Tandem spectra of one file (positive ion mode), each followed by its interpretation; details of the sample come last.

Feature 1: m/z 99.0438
m/z 53.002 3 | 53.039 27 (C4H5+ loss of CH2O2) | 54.034 3 | 55.018 5 (C3H3O+ loss of C2H4O) | 55.054 11 (C4H7+ loss of CO2) | 56.050 3 | 56.942 1 | 57.034 23 (C3H5O+ loss of C2H2O) | 57.045 6 | 57.070 1 | 57.935 17 | 58.029 8 | 69.033 35 (C4H5O+ loss of CH2O) | 69.057 1 | 70.065 1 | 71.013 2 | 71.049 76 (C4H7O+ loss of CO) | 71.060 15 | 72.044 4 | 72.937 2 | 73.938 1 | 79.054 12 | 81.033 15 (C5H5O+ loss of H2O) | 81.070 47 | 82.029 10 | 82.065 2 | 88.004 3 | 99.044 100 (C5H7O2+ precursor).
Annotation: C5H7O2+; most likely C5H6O2 as [M+H]+. No structure assigned. Estimated probability 0.78. tR 12 s.
Possible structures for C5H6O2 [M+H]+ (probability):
- 3,3-dimethylcyclopropane-1,2-dione, CC1(C)C(=O)C1=O: 4%
- 1-(3-methyloxiren-2-yl)ethanone, CC(=O)C1=C(C)O1: 4%
- CC1C=CC(=O)O1: 4%
- something else: 88%

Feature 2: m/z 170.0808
m/z 55.054 5 (C4H7+) | 56.050 6 (C3H6N+) | 68.049 11 (C4H6N+) | 70.065 12 (C4H8N+) | 72.081 5 (C4H10N+ loss of C4H2O3) | 80.049 6 (C5H6N+ loss of C3H6O3) | 82.065 11 (C5H8N+ loss of C3H4O3) | 83.060 12 | 84.044 6 (C4H6NO+ loss of C4H6O2) | 84.081 6 (C5H10N+ loss of C3H2O3) | 86.060 6 (C4H8NO+ loss of C4H4O2) | 92.049 24 (C6H6N+ loss of C2H6O3) | 93.057 34 (C6H7N+•) | 96.044 7 (C5H6NO+ loss of C3H6O2) | 96.068 8 | 96.081 10 (C6H10N+ loss of C2H2O3) | 98.059 5 (C5H8NO+ loss of C3H4O2) | 106.065 8 (C7H8N+ loss of CH2O2 + H2O) | 109.076 17 | 110.060 29 (C6H8NO+ loss of C2H4O2) | 110.071 30 | 114.055 6 (C5H8NO2+ loss of C3H4O) | 115.054 5 | 119.030 5 | 123.068 9 | 124.076 37 (C7H10NO+ loss of CH2O2) | 124.087 100 | 124.112 14 | 125.071 5 | 126.055 16 (C6H8NO2+ loss of C2H4O) | 128.070 11 (C6H10NO2+ loss of C2H2O) | 134.060 13 (C8H8NO+ loss of 2 H2O) | 142.086 12 (C7H12NO2+ loss of CO) | 147.025 6 | 152.070 71 (C8H10NO2+ loss of H2O) | 170.080 92 (C8H12NO3+ precursor).
Annotation: C8H12NO3+; most likely C8H11NO3 as [M+H]+. No structure assigned. Estimated probability 0.78. tR 29 s.
Possible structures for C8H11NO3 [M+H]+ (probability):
- pyridoxine, Cc1ncc(CO)c(CO)c1O: 20%
- something else: 80%

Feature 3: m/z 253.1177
m/z 55.054 2 | 57.070 1 | 60.045 10 (C2H6NO+) | 67.054 2 | 69.070 2 | 70.065 3 | 72.080 1 | 81.070 3 | 84.081 3 | 86.096 2 | 91.054 7 (C7H7+) | 93.070 2 | 95.085 3 | 97.101 1 | 103.054 4 (C8H7+) | 105.070 1 | 109.101 2 | 110.071 2 | 119.049 6 (C8H7O+) | 120.081 100 (C8H10N+) | 120.965 2 | 123.044 4 | 129.102 1 | 133.034 3 | 136.075 42 (C8H10NO+) | 137.046 4 | 147.044 3 | 161.029 6 | 165.054 8 (C9H9O3+ loss of C3H8N2O) | 166.086 9 (C9H12NO2+ loss of C3H5NO2) | 182.081 16 (C9H12NO3+ loss of C3H5NO) | 196.933 2 | 207.113 4 | 234.947 1 | 235.107 3 | 253.117 13 (C12H17N2O4+ precursor).
Annotation: Tentatively H-Phe-Ser-OH, NC(Cc1ccccc1)C(=O)NC(CO)C(=O)O or a related isomer (C12H16N2O4, [M+H]+). Class: Carboxylic acids and derivatives. Estimated probability 0.52. tR 33 s.
Possible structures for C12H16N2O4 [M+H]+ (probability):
- H-Phe-Ser-OH, NC(Cc1ccccc1)C(=O)NC(CO)C(=O)O: 40%
- CC(N)C(=O)NC(Cc1ccc(O)cc1)C(=O)O: 7%
- something else: 53%

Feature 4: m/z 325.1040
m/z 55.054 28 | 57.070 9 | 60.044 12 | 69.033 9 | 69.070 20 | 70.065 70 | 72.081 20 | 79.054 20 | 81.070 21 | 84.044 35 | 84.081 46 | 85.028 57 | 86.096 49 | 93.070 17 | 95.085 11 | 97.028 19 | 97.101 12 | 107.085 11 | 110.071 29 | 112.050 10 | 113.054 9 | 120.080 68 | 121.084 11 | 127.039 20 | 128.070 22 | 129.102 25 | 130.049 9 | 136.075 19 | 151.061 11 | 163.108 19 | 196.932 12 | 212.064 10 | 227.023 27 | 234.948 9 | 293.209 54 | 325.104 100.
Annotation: Fragments with one fitting formula: 151.061 C6H7N4O+, 136.075 C8H10NO+, 130.049 C5H8NO3+, 129.102 C6H13N2O+, 128.070 C6H10NO2+, 127.039 C6H7O3+, 120.080 C8H10N+, 112.050 C4H6N3O+, 110.071 C5H8N3+, 107.085 C8H11+, 97.101 C7H13+, 97.028 C5H5O2+, 95.085 C7H11+, 93.070 C7H9+, 86.096 C5H12N+, 85.028 C4H5O2+, 84.081 C5H10N+, 84.044 C4H6NO+, 81.070 C6H9+, 79.054 C6H7+, 72.081 C4H10N+, 70.065 C4H8N+, 69.070 C5H9+, 69.033 C4H5O+, 60.044 C2H6NO+, 57.070 C4H9+, 55.054 C4H7+. Possible markers: 136.075 (tyrosine immonium), 120.080 (phenylalanine immonium), 110.071 (histidine immonium). tR 36 s.

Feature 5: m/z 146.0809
m/z 55.054 7 (C4H7+ loss of C2H5NO3) | 56.050 14 (C3H6N+ loss of C3H6O3) | 58.065 7 (C3H8N+ loss of C3H4O3) | 68.049 4 | 69.070 11 (C5H9+ loss of CH3NO3) | 71.049 7 (C4H7O+ loss of C2H5NO2) | 72.044 9 (C3H6NO+ loss of C3H6O2) | 72.052 8 | 72.081 46 (C4H10N+ loss of C2H2O3) | 74.060 6 (C3H8NO+ loss of C3H4O2) | 80.049 9 (C5H6N+ loss of CH6O3) | 81.033 26 (C5H5O+ loss of CH7NO2) | 82.065 22 (C5H8N+ loss of CH2O2 + H2O) | 83.049 18 (C5H7O+ loss of CH5NO2) | 84.044 14 (C4H6NO+ loss of C2H6O2) | 85.028 4 (C4H5O2+ loss of C2H7NO) | 86.060 23 (C4H8NO+ loss of C2H4O2) | 86.096 100 | 87.044 7 (C4H7O2+ loss of C2H5NO) | 91.054 5 | 98.060 5 (C5H8NO+ loss of CH4O2) | 99.044 8 (C5H7O2+ loss of CH5NO) | 100.021 13 | 100.047 31 | 100.075 26 (C5H10NO+ loss of CH2O2) | 100.112 6 | 102.055 8 | 110.060 22 (C6H8NO+ loss of 2 H2O) | 111.044 17 (C6H7O2+ loss of H2O + NH3) | 112.112 10 | 118.065 31 | 128.041 8 | 128.070 26 (C6H10NO2+ loss of H2O) | 129.055 11 (C6H9O3+ loss of NH3) | 129.138 4 | 146.081 51 (C6H12NO3+ precursor).
Annotation: Ion formula probably C6H12NO3+. Estimated probability 0.75. tR 37 s.

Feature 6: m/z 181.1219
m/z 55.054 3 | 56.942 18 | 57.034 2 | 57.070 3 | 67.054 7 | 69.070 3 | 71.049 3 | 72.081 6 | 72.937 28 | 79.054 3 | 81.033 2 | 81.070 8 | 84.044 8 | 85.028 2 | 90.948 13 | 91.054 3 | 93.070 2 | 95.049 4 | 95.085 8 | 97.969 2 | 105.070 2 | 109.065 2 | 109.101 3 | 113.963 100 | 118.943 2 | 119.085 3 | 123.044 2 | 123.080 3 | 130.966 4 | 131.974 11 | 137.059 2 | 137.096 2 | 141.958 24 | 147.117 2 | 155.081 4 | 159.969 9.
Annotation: Ion formula probably C11H17O2+. A better scan would help confirm this. Some main peaks are unassigned, so the spectrum may be mixed. tR 9 s.

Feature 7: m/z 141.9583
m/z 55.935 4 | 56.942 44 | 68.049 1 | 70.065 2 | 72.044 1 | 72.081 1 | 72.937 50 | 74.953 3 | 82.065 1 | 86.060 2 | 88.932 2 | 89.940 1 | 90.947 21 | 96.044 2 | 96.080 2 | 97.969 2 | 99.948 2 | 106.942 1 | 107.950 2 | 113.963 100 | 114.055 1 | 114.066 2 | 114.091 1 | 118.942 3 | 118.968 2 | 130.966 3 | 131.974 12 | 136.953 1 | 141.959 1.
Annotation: Reads as inorganic or metal-containing ion. Estimated probability 0.80. tR 12 s.

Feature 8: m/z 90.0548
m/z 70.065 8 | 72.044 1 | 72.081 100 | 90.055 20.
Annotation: The ion is C3H8NO2+. Some main peaks are unassigned, so the spectrum may be mixed. tR 30 s.

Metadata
Species: Mus musculus
Acquired on: Q Exactive
Preparation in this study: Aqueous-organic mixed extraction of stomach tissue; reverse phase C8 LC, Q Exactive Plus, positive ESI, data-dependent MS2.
This injection: health: uninfected; stomach position: middle; material: stomach tissue; method: C8 reverse phase, positive ESI, Q Exactive Plus, ddMS2; time: 89 days
Data set: Mice GIMap Stomach Positive
Repository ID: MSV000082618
